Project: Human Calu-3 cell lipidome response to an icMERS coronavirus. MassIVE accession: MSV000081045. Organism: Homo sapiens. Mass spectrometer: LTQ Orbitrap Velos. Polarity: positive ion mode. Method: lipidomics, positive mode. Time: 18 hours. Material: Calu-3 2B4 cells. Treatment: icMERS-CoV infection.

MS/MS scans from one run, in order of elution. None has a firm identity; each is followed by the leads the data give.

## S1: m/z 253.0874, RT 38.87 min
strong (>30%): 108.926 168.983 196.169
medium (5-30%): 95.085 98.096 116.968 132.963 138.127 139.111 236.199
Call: Low-mass fragments fit 139.111 C9H15O+, 95.085 C7H11+. Formula: undetermined. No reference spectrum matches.

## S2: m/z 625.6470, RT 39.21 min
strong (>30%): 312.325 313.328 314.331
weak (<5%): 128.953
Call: Best ion formula, uncertain: C40H83N2O2+. The selected precursor is its M+2 isotope peak.

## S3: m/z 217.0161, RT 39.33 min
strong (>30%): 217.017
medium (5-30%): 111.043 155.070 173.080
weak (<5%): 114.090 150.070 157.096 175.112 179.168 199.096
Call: Low-mass fragments fit 111.043 C6H7O2+. Formula: undetermined. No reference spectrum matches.

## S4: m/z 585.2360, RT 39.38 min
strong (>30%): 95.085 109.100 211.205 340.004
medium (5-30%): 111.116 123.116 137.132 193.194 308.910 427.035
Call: Low-mass fragments fit 137.132 C10H17+, 123.116 C9H15+, 111.116 C8H15+, 109.100 C8H13+, 95.085 C7H11+. Formula: undetermined. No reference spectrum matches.

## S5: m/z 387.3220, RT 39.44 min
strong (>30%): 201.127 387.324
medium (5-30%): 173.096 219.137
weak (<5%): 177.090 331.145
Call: Best ion formula, uncertain: C26H43O2+. Confidence 0.64.
Annotated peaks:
m/z 387.324 precursor
m/z 219.137 C14H19O2+ (loss of C12H24)
m/z 201.127 C14H17O+ (loss of C12H26O)
m/z 173.096 C12H13O+

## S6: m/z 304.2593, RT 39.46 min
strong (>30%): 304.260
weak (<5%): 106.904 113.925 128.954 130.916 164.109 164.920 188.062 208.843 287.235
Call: Composition C18H35NNaO+; not identified further. Another ion of the same compound would help confirm this.

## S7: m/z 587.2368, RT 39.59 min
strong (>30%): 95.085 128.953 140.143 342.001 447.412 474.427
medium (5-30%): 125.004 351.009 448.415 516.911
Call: Low-mass fragments fit 140.143 C9H18N+, 95.085 C7H11+. Formula: undetermined. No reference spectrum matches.

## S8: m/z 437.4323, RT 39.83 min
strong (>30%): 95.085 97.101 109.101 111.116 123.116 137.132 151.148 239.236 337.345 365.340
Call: C29H57O2+; most likely C29H56O2 as [M+H]+. No structure assigned. Confidence 0.83.
Annotated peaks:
m/z 365.340 C24H45O2+ (loss of C5H12)
m/z 337.345 C23H45O+ (loss of C6H12O)
m/z 239.236 C16H31O+ (loss of C13H26O)
m/z 151.148 C11H19+
m/z 137.132 C10H17+
m/z 123.116 C9H15+
m/z 111.116 C8H15+
m/z 109.101 C8H13+
m/z 97.101 C7H13+
m/z 95.085 C7H11+
